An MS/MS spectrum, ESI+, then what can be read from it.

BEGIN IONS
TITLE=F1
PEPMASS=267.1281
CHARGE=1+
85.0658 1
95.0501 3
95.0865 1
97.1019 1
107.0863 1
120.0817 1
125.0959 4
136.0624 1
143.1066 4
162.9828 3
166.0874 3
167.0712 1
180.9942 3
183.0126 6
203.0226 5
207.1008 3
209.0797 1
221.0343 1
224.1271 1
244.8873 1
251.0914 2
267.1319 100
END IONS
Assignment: Fragments with one fitting formula: 107.0863 C8H11+, 97.1019 C7H13+. Formula: undetermined. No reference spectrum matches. Observed at 1.0 min.

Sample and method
Listed for the study as a whole: Homo sapiens, environmental samples
Instrument: Orbitrap (Q-Exactive)
Preparation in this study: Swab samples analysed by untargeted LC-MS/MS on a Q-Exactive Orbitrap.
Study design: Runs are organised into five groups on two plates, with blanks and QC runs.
Run details: material: swab
Accession: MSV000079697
